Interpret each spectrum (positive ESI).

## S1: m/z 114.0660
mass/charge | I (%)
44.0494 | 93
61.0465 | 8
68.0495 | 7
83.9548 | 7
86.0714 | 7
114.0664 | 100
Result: Likely Creatinine, CN1CC(=O)NC1=N (C4H7N3O, [M+H]+). Eluted at 338 s. CE 50.
Annotated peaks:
114.0664 = precursor
86.0714 = C3H8N3+ (CO lost)
44.0494 = C2H6N+ (C2H2N2O lost)
Ranked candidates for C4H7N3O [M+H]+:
Creatinine, CN1CC(=O)NC1=N: 85%
none of these: 15%

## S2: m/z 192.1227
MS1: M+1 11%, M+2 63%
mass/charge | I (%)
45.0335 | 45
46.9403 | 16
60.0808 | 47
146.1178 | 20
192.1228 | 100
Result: Likely formula C8H17NO4 ([M+H]+, ion C8H18NO4+). Eluted at 339 s. CE 50.
Annotated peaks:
192.1228 = precursor
146.1178 = C7H16NO2+ (CH2O2 lost)
60.0808 = C3H10N+
45.0335 = C2H5O+

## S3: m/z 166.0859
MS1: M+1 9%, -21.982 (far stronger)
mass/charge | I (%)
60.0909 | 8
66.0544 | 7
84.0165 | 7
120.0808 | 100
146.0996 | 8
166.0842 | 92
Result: Neutral losses: CH2O2 to 120.0808. By mass alone: 120.0808 C8H10N+. Commonly read as 120.0808 (phenylalanine immonium), though other structures fit. No formula scored well. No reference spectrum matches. Eluted at 339 s. CE 50.

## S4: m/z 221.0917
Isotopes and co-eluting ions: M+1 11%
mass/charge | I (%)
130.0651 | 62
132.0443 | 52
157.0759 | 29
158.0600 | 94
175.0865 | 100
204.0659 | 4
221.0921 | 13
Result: Tentatively Oxindolylalanine, NC(CC1C(=O)Nc2ccccc21)C(=O)O (C11H12N2O3, [M+H]+). Likely class: Indoles and derivatives. Eluted at 340 s. CE 50.
Annotated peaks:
221.0921 = precursor
204.0659 = C11H10NO3+ (NH3 lost)
175.0865 = C10H11N2O+ (CH2O2 lost)
158.0600 = C10H8NO+ (CH5NO2 lost)
157.0759 = C10H9N2+ (CH2O2 + H2O lost)
132.0443 = C8H6NO+ (C3H7NO2 lost)
130.0651 = C9H8N+ (C2H5NO3 lost)
Ranked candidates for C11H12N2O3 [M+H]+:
Oxindolylalanine, NC(CC1C(=O)Nc2ccccc21)C(=O)O: 64%
O=C(O)C1CC2c3ccccc3NOC2N1: 4%
2-(3-amino-2-oxo-3,4-dihydro-1H-quinolin-4-yl)acetic acid, NC1C(=O)Nc2ccccc2C1CC(=O)O: 4%
O=C(O)C1CC2(O)c3ccccc3NC2N1: 3%
none of these: 25%

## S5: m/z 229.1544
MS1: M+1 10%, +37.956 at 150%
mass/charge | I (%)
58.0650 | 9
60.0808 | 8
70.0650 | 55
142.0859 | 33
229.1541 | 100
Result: Likely formula C11H20N2O3 ([M+H]+, ion C11H21N2O3+). Eluted at 340 s. CE 50.
Annotated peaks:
229.1541 = precursor
142.0859 = C7H12NO2+ (C4H9NO lost)
70.0650 = C4H8N+
60.0808 = C3H10N+
58.0650 = C3H8N+

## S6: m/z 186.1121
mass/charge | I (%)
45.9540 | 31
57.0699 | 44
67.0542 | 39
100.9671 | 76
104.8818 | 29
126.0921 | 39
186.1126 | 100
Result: Best ion formula, uncertain: C9H16NO3+. The spectrum may be mixed. Eluted at 340 s. CE 50.

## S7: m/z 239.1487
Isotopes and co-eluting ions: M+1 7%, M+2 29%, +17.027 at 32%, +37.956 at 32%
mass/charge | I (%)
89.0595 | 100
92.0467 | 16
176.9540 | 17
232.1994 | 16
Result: Tentatively pentaethylene glycol, OCCOCCOCCOCCOCCO (C10H22O6, [M+H]+). Eluted at 341 s. CE 50.
Annotated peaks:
89.0595 = C4H9O2+
Ranked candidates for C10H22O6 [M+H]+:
pentaethylene glycol, OCCOCCOCCOCCOCCO: 52%
none of these: 48%

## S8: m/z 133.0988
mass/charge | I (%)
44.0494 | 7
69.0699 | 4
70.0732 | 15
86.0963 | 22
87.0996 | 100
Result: By mass alone: 86.0963 C5H12N+, 44.0494 C2H6N+. Commonly read as 86.0963 (leucine or isoleucine immonium), though other structures fit. No formula scored well. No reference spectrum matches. The spectrum may be mixed. Eluted at 341 s. CE 50.

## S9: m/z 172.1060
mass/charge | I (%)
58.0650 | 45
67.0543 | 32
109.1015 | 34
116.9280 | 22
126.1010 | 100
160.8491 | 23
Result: Neutral losses: CH2O2 to 126.1010. By mass alone: 58.0650 C3H8N+. No formula scored well. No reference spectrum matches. The spectrum may be mixed. Eluted at 341 s. CE 50.

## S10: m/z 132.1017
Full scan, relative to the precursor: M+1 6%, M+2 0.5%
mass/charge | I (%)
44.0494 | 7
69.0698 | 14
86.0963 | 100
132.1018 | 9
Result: Likely Leucine, CC(C)CC(N)C(=O)O or a close isomer (C6H13NO2, [M+H]+). Likely class: Carboxylic acids and derivatives. Eluted at 341 s. CE 50.
Annotated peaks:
132.1018 = precursor
86.0963 = C5H12N+ (CH2O2 lost)
69.0698 = C5H9+ (CH5NO2 lost)
44.0494 = C2H6N+ (C4H8O2 lost)
Ranked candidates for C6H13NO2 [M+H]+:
Leucine, CC(C)CC(N)C(=O)O: 82%
none of these: 18%

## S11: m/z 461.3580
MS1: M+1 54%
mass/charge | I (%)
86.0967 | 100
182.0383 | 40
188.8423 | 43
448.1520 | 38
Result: Composition C24H49N2O6+; not identified further. A better scan would help confirm this. Some main peaks are unassigned, so the spectrum may be mixed. Eluted at 342 s. CE 50.

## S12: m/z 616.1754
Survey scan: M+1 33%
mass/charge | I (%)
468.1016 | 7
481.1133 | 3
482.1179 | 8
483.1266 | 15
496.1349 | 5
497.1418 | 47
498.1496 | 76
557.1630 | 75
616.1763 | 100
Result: Candidate ion formulas, none certain: C35H29F3NO4S+ (score 0.24, explains 92%). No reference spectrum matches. Eluted at 342 s. CE 50.

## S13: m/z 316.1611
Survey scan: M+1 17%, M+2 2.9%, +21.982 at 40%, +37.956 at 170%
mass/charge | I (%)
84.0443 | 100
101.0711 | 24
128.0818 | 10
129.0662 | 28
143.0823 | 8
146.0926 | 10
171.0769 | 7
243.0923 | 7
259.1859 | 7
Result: Likely N2-Acetyl-glutaminyl-glutamamide, CC(=O)NC(CCC(N)=O)C(=O)NC(CCC(N)=O)C(N)=O or a close isomer (C12H21N5O5, [M+H]+). Likely class: Carboxylic acids and derivatives. Eluted at 342 s. CE 50.
Annotated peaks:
171.0769 = C7H11N2O3+
146.0926 = C5H12N3O2+
143.0823 = C6H11N2O2+
129.0662 = C5H9N2O2+
128.0818 = C5H10N3O+
101.0711 = C4H9N2O+
84.0443 = C4H6NO+
Ranked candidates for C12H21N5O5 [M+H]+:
N2-Acetyl-glutaminyl-glutamamide, CC(=O)NC(CCC(N)=O)C(=O)NC(CCC(N)=O)C(N)=O: 77%
none of these: 23%

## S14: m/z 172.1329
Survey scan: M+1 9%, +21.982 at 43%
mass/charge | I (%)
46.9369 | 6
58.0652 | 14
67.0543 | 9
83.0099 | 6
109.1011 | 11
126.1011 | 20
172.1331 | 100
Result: Composition C9H18NO2+; not identified further. Eluted at 342 s. CE 50.
Annotated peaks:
172.1331 = precursor
109.1011 = C8H13+ (CH5NO2 lost)
67.0543 = C5H7+
58.0652 = C3H8N+

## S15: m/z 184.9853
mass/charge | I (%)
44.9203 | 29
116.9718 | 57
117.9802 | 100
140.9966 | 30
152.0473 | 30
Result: Likely inorganic or metal-containing ion. Eluted at 343 s. CE 50.

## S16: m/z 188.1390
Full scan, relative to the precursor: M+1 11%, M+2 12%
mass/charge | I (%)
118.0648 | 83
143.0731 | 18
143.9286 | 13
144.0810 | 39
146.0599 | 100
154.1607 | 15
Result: No formula scored well. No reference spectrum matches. Eluted at 343 s. CE 50.

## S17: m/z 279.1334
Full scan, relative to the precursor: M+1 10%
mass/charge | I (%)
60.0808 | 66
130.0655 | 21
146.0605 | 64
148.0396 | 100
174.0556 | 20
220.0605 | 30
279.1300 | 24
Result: Best ion formula, uncertain: C14H19N2O4+. Eluted at 343 s. CE 50.
Annotated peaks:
220.0605 = C11H10NO4+ (C3H9N lost)
174.0556 = C10H8NO2+
148.0396 = C8H6NO2+
146.0605 = C9H8NO+
130.0655 = C9H8N+
60.0808 = C3H10N+

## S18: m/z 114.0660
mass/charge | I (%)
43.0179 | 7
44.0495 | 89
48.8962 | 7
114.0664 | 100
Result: Likely formula C4H7N3O ([M+H]+, ion C4H8N3O+). Eluted at 343 s. CE 50.
Annotated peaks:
114.0664 = precursor
44.0495 = C2H6N+ (C2H2N2O lost)
43.0179 = C2H3O+ (C2H5N3 lost)
Ranked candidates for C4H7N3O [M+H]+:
Creatinine, CN1CC(=O)NC1=N: 37%
none of these: 63%

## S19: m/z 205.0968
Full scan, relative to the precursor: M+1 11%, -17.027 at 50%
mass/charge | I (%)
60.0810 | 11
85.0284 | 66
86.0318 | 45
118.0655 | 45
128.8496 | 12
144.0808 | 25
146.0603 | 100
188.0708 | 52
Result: Likely Tryptophan, NC(Cc1c[nH]c2ccccc12)C(=O)O (C11H12N2O2, [M+H]+). Eluted at 344 s. CE 50.
Annotated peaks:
188.0708 = C11H10NO2+ (NH3 lost)
146.0603 = C9H8NO+ (C2H5NO lost)
144.0808 = C10H10N+ (CH3NO2 lost)
118.0655 = C8H8N+ (piece *c1c[nH]c2ccccc12)
85.0284 = C4H5O2+
Ranked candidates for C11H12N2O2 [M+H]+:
Tryptophan, NC(Cc1c[nH]c2ccccc12)C(=O)O: 88%
none of these: 12%

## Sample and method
Instrument: Thermo Orbitrap Exploris 240
This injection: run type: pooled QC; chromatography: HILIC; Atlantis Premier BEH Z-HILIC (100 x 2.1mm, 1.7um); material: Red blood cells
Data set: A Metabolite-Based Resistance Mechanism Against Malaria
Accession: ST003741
